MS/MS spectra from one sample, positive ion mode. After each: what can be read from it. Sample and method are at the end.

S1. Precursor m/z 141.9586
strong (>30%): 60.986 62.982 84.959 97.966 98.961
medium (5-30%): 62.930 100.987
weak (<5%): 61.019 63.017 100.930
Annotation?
Reads as inorganic or metal-containing ion. This scan alone may not settle the call. Estimated probability 0.78. tR 597 s.

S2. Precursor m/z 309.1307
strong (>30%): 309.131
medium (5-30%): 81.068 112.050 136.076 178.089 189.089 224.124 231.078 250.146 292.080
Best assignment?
Not annotated. tR 602 s.

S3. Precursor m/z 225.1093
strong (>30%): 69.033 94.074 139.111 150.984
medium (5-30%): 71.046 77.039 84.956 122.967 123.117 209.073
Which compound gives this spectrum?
No annotation. tR 602 s.

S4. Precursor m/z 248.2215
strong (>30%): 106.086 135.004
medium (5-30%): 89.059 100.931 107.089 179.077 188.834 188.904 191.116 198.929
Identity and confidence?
Tentative composition C13H30NO3+. Much of the strong signal is not assigned to this ion. tR 603 s.

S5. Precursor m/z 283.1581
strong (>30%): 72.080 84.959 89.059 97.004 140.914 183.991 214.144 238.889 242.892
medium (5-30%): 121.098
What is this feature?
No confident match or formula. tR 603 s.

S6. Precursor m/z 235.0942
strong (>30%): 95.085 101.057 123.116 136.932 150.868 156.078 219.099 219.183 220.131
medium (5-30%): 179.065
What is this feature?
Unknown. tR 605 s.

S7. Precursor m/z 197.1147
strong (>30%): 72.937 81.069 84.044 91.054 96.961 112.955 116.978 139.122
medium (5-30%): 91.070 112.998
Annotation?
Unassigned. tR 605 s.

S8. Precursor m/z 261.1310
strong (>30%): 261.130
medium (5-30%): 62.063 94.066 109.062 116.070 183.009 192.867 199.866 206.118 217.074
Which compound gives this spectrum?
No annotation. tR 607 s.

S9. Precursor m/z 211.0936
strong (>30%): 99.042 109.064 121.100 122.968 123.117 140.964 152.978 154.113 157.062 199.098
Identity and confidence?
Tentative composition C9H16NaO4+. Much of the strong signal is not assigned to this ion. tR 608 s.

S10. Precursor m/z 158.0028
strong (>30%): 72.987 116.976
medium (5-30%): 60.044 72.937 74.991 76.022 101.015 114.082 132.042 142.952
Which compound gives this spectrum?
Reads as inorganic or metal-containing ion. Estimated probability 0.80. tR 608 s.

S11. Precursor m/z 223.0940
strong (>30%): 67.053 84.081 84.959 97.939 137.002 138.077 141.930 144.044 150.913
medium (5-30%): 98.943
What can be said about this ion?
Unassigned. tR 610 s.

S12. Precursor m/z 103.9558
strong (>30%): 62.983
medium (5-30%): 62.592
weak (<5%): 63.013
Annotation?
Reads as inorganic or metal-containing ion. This scan alone may not settle the call. Estimated probability 0.78. tR 611 s.

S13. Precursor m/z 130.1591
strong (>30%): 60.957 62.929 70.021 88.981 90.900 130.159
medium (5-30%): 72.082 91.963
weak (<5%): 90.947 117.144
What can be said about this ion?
Tentative composition C8H20N+. Much of the strong signal is not assigned to this ion. tR 613 s.

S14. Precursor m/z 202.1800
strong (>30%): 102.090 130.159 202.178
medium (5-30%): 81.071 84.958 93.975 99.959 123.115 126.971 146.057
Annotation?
Ion formula C11H24NO2+; adduct and structure open. tR 613 s.

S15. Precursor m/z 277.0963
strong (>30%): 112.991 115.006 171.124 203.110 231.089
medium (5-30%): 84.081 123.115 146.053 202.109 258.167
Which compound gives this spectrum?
Not annotated. tR 616 s.

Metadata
Organism: Homo sapiens
Instrument: 6540 Q-TOF LC/MS
Sample: material: MAIT cells (CD161+ TCR Va7.2+), intracellular extract; time: 16 h; treatment: IL-12/IL-18 cytokines
Data set: Metabolomics Workbench ST001653 - GNPS Mucosal-Associated-Invariant-T (MAIT) cells stimulated with IL-12/IL-12, anti-CD3/CD28 or both for 16 hours
